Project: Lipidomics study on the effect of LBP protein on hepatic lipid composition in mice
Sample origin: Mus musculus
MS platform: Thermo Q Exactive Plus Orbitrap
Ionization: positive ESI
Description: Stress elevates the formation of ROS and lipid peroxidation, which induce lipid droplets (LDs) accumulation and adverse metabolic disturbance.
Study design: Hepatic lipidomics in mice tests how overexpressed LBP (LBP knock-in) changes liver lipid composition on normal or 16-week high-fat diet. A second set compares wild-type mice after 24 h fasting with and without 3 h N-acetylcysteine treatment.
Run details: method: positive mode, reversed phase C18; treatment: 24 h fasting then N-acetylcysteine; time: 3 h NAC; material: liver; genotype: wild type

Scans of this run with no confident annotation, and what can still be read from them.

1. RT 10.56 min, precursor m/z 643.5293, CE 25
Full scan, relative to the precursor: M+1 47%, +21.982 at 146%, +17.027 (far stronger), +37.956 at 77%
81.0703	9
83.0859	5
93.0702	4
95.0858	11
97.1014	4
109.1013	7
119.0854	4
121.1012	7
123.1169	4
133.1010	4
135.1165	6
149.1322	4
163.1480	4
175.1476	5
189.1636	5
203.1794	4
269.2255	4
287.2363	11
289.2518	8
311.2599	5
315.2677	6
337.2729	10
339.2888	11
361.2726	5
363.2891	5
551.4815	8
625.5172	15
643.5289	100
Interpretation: Best ion formula, uncertain: C41H71O5+. (p = 0.68).
Peaks:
- m/z 81.0703 C6H9+
- m/z 83.0859 C6H11+
- m/z 93.0702 C7H9+
- m/z 95.0858 C7H11+
- m/z 97.1014 C7H13+
- m/z 109.1013 C8H13+
- m/z 119.0854 C9H11+
- m/z 121.1012 C9H13+
- m/z 123.1169 C9H15+
- m/z 133.1010 C10H13+
- m/z 135.1165 C10H15+
- m/z 149.1322 C11H17+
- m/z 163.1480 C12H19+
- m/z 175.1476 C13H19+
- m/z 189.1636 C14H21+
- m/z 203.1794 C15H23+
- m/z 287.2363 C20H31O+
- m/z 311.2599 C19H35O3+
- m/z 315.2677 C22H35O+
- m/z 337.2729 C21H37O3+
- m/z 339.2888 C21H39O3+
- m/z 363.2891 C23H39O3+
- m/z 551.4815 C38H63O2+
- m/z 643.5289 C41H71O5+ (precursor)

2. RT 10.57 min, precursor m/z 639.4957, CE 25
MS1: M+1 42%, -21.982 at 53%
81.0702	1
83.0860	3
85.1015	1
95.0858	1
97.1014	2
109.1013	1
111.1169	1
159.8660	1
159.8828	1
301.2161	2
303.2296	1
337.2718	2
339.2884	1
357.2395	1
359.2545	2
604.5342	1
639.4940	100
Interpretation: Best ion formula, uncertain: C39H68NaO5+.
Peaks:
- m/z 81.0702 C6H9+
- m/z 83.0860 C6H11+
- m/z 85.1015 C6H13+
- m/z 95.0858 C7H11+
- m/z 97.1014 C7H13+
- m/z 109.1013 C8H13+
- m/z 111.1169 C8H15+
- m/z 301.2161 C20H29O2+
- m/z 303.2296 C18H32NaO2+
- m/z 337.2718 C19H38NaO3+
- m/z 339.2884 C19H40NaO3+
- m/z 357.2395 C21H34NaO3+
- m/z 639.4940 C39H68NaO5+ (precursor)

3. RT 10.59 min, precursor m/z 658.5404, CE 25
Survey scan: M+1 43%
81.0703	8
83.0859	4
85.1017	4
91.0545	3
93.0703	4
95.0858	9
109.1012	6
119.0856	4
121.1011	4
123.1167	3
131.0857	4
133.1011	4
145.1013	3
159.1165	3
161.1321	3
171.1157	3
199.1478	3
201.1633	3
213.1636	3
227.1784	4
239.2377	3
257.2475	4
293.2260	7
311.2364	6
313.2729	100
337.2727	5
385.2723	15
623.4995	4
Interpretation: The ion is C41H72NO5+.
